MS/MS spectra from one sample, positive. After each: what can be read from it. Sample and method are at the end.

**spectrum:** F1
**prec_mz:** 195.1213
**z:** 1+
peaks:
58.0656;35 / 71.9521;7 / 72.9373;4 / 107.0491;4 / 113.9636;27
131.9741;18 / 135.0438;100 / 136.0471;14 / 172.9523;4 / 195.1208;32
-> Tentatively (4-carboxyphenyl)methyl-trimethylazanium, C[N+](C)(C)Cc1ccc(C(=O)O)cc1 (C11H16NO2, [M]+). The selected precursor is its M+1 isotope peak. Confidence 0.52. Eluted at 66 s.

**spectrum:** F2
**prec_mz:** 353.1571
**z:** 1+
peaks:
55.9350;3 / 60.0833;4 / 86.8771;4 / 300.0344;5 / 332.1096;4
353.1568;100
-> Ion formula probably C16H26NaO7+. Another ion of the same compound would help confirm this. Eluted at 256 s.

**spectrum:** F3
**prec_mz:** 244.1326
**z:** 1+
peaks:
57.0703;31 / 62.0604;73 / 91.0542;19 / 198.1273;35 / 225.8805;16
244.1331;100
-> C15H18NO2+; most likely C15H17NO2 as [M+H]+. No structure assigned. Confidence 0.79. Eluted at 314 s.
Peak formulas, by exact mass: 57.0703 C4H9+; 62.0604 C2H8NO+; 91.0542 C7H7+; 198.1273 C14H16N+ (loss of CH2O2); 244.1331 C15H18NO2+ (precursor)

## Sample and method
Source: Homo sapiens
Mass spectrometer: Q Exactive
Study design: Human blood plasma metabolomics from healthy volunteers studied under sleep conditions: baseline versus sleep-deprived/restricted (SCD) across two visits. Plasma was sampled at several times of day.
Material: blood plasma
Clinical group: sleep deprivation
Time: Visit1
Method: C18 positive mode Q Exactive
Sampling clock time: 17:20
Extract: methanol-water (4:1)
Data set: ONR Primary - Human-Plasma
